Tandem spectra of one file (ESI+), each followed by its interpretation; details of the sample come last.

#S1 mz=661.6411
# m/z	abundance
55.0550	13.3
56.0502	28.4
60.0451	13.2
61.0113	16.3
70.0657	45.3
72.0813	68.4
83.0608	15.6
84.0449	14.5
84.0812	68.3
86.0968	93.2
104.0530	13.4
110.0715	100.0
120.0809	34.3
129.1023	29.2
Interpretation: Low-mass fragments fit 120.0809 C8H10N+, 110.0715 C5H8N3+, 86.0968 C5H12N+, 84.0812 C5H10N+, 84.0449 C4H6NO+, 83.0608 C4H7N2+, 72.0813 C4H10N+, 70.0657 C4H8N+, 60.0451 C2H6NO+, 56.0502 C3H6N+, 55.0550 C4H7+. No confident formula. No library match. Retention 153 s.

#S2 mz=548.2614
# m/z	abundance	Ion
67.0549	39.7	C5H7+
71.0861	43.4	C5H11+
79.0548	43.9	C6H7+
86.0969	40.5	C5H12N+
91.0546	47.1	C7H7+
98.9845	45.2	H4O4P+
105.0702	57.2	C8H9+
107.0494	38.1	C7H7O+
110.0714	36.8
315.1948	44.3
389.2316	66.9
407.2427	100.0	C23H35O6+
469.1982	39.9	C23H34O8P+
548.2579	48.3	C25H43NO10P+ (precursor)
Interpretation: Ion formula probably C25H43NO10P+. This scan alone may not settle the call. Confidence 0.73. Retention 154 s.

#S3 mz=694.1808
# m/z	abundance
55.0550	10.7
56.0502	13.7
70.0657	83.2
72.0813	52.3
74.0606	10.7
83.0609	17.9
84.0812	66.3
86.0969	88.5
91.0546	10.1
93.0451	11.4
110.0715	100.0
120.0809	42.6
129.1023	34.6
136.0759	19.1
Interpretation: Low-mass fragments fit 120.0809 C8H10N+, 110.0715 C5H8N3+, 93.0451 C5H5N2+, 91.0546 C7H7+, 86.0969 C5H12N+, 84.0812 C5H10N+, 83.0609 C4H7N2+, 74.0606 C3H8NO+, 72.0813 C4H10N+, 70.0657 C4H8N+, 56.0502 C3H6N+, 55.0550 C4H7+. No confident formula. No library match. Retention 154 s.

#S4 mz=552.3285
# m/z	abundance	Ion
60.0815	9.9	C3H10N+
86.0969	40.6	C5H12N+
104.1073	46.3	C5H14NO+
124.9999	23.6	C2H6O4P+
184.0733	100.0	C5H15NO4P+
534.3198	7.5	C26H49NO8P+
552.3306	12.0	C26H51NO9P+ (precursor)
Interpretation: Tentatively the lipid LPC 18:2;O2 (C26H50NO9P, [M+H]+). Confidence 0.90. Retention 155 s.

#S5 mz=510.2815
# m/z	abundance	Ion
67.0548	31.7	C5H7+
70.0657	36.1	C4H8N+
81.0704	24.3	C6H9+
84.0814	18.3	C5H10N+
86.0969	59.0	C5H12N+
104.1073	34.9	C5H14NO+
109.1014	17.2	C8H13+
110.0716	40.4
125.0003	22.3	C2H6O4P+
156.0767	18.8
184.0734	100.0	C5H15NO4P+
229.1440	18.0	C12H21O4+
351.2531	40.6	C21H35O4+
369.2632	18.3	C21H37O5+
Interpretation: Ion formula probably C23H45NO9P+. Another ion of the same compound would help confirm this. Confidence 0.68. Retention 156 s.

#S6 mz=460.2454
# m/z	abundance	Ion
62.0608	34.4	C2H8NO+
67.0549	26.7	C5H7+
79.0548	20.9	C6H7+
81.0704	24.5	C6H9+
86.0970	15.6	C5H12N+
91.0547	40.2	C7H7+
93.0703	20.4	C7H9+
105.0702	32.2	C8H9+
119.0857	31.4	C9H11+
161.1324	22.0	C12H17+
203.1794	20.7	C15H23+
227.1792	34.8	C17H23+
245.1899	28.0	C17H25O+
319.2262	100.0	C20H31O3+
Interpretation: Ion formula probably C22H39NO7P+. Class: Glycerophospholipids. Confidence 0.87. Retention 157 s.

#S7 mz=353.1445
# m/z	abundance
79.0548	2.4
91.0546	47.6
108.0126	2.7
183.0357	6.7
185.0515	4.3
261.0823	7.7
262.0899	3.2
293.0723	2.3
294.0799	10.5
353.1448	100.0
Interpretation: C25H22P, seen as [M]+; assigned to Benzyltriphenylphosphonium, c1ccc(C[P+](c2ccccc2)(c2ccccc2)c2ccccc2)cc1. Retention 157 s.

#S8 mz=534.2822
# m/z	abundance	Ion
67.0548	61.7	C5H7+
79.0548	62.8	C6H7+
81.0704	41.5	C6H9+
86.0969	46.5	C5H12N+
91.0546	79.3	C7H7+
93.0703	56.4	C7H9+
98.9845	38.9	H4O4P+
105.0702	49.8	C8H9+
117.0701	54.8	C9H9+
131.0857	41.1	C10H11+
184.0733	54.4	C5H15NO4P+
375.2525	100.0	C23H35O4+
416.1831	54.8	C19H31NO7P+
498.2607	34.1	C25H41NO7P+
Interpretation: Ion formula probably C25H45NO9P+. Confidence 0.52. Retention 157 s.

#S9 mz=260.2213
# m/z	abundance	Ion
56.0502	5.7	C3H6N+
57.0706	36.3	C4H9+
67.0548	4.6	C5H7+
70.0658	4.6	C4H8N+
81.0704	6.8	C6H9+
95.0859	4.8	C7H11+
98.0968	100.0	C6H12N+
116.1072	81.3	C6H14NO+
127.1118	5.0	C8H15O+
134.1176	93.0	C6H16NO2+
185.1535	12.1	C11H21O2+
242.2112	69.6	C14H28NO2+
260.2215	35.9	C14H30NO3+ (precursor)
Interpretation: [M+H]+ of C14H29NO3; best candidate, uncertain: N,N-bis(2-hydroxypropyl)octanamide, CCCCCCCC(=O)N(CC(C)O)CC(C)O. Class: Fatty Acyls. Confidence 0.66. Retention 158 s.
Possible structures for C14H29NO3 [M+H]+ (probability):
- N,N-bis(2-hydroxypropyl)octanamide, CCCCCCCC(=O)N(CC(C)O)CC(C)O (66%)
- something else (34%)

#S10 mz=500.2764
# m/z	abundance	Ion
62.0607	32.4	C2H8NO+
67.0549	36.9	C5H7+
79.0548	28.9	C6H7+
81.0704	29.3	C6H9+
91.0546	45.0	C7H7+
93.0703	32.6	C7H9+
95.0859	17.5	C7H11+
105.0702	28.8	C8H9+
117.0701	26.8	C9H9+
131.0856	35.7	C10H11+
201.1638	21.7	C15H21+
267.2105	28.2
285.2210	34.3	C20H29O+
359.2577	100.0	C23H35O3+
Interpretation: Likely the lipid LPE 20:5 (C25H42NO7P, [M+H]+). Confidence 0.84. Retention 161 s.

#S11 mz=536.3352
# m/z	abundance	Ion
60.0815	12.5	C3H10N+
71.0735	4.4
86.0969	44.1	C5H12N+
98.9845	4.6	H4O4P+
104.1073	60.0	C5H14NO+
124.9999	26.0	C2H6O4P+
184.0733	100.0	C5H15NO4P+
518.3242	32.6	C26H49NO7P+
Interpretation: Likely formula C26H50NO8P ([M+H]+, ion C26H51NO8P+). Class: Glycerophospholipids. Confidence 0.97. Retention 161 s.

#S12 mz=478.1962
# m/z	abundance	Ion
120.0810	5.6	C8H10N+
209.1071	8.0	C14H13N2+
237.1018	5.6	C15H13N2O+
269.1280	7.1	C16H17N2O2+
271.1075	6.8	C15H15N2O3+
297.1228	39.1	C17H17N2O3+
302.1289	6.8	C19H16N3O+
316.1439	6.9	C20H18N3O+
337.2727	11.6
343.1288	5.6	C18H19N2O5+
390.1813	8.8	C23H24N3O3+
450.2019	24.3	C25H28N3O5+
460.1863	38.2	C26H26N3O5+
478.1967	100.0	C26H28N3O6+ (precursor)
Interpretation: The ion is C26H28N3O6+. This scan alone may not settle the call. Confidence 0.97. Retention 161 s.

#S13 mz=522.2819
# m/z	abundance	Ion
57.0706	10.3	C4H9+
62.0607	9.4	C2H8NO+
67.0549	12.9	C5H7+
81.0704	13.0	C6H9+
88.0397	25.1	C3H6NO2+
95.0859	9.9	C7H11+
98.9845	13.5	H4O4P+
106.0502	10.9	C3H8NO3+
155.0103	6.9	C3H8O5P+
219.0569	9.6
244.2632	100.0	C15H34NO+
263.2365	6.8	C18H31O+
279.0929	32.7
337.2731	36.8	C21H37O3+
Interpretation: Tentatively the lipid LPS 18:2 (C24H44NO9P, [M+H]+). Confidence 0.56. Retention 162 s.

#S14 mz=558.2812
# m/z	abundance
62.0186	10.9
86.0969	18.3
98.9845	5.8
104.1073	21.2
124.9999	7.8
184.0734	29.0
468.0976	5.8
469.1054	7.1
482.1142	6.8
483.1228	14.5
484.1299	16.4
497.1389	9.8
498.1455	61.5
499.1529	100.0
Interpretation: Low-mass fragments fit 104.1073 C5H14NO+, 86.0969 C5H12N+. No confident formula. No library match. Retention 163 s.

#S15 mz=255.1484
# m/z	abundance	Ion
57.0706	2.6	C4H9+
67.0548	2.2	C5H7+
79.0547	3.7	C6H7+
106.0653	3.1	C7H8N+
120.0445	2.6	C7H6NO+
134.0601	52.7	C8H8NO+
148.0756	48.0	C9H10NO+
195.1379	3.8
196.0756	7.7	C13H10NO+
223.1227	4.6	C15H15N2+
224.1070	3.1	C15H14NO+
239.1176	7.9	C15H15N2O+
240.1254	22.8	C15H16N2O+•
255.1489	100.0	C16H19N2O+ (precursor)
Interpretation: [M+H]+ of C16H18N2O; best candidate, uncertain: N,N-dimethyl-4-[4-(methylamino)benzoyl]aniline, CNc1ccc(C(=O)c2ccc(N(C)C)cc2)cc1. Class: Benzene and substituted derivatives. Confidence 0.63. Retention 164 s.
Possible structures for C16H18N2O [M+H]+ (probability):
- N,N-dimethyl-4-[4-(methylamino)benzoyl]aniline, CNc1ccc(C(=O)c2ccc(N(C)C)cc2)cc1 (63%)
- something else (37%)

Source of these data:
Organism or sample type: Golden Syrian hamster
Instrument: Q Exactive Plus
Preparation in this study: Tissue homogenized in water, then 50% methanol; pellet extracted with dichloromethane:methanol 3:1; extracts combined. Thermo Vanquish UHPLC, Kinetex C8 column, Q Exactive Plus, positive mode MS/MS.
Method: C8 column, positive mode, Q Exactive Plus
Health: uninfected
Treatment: antibiotics
Material: spleen
Data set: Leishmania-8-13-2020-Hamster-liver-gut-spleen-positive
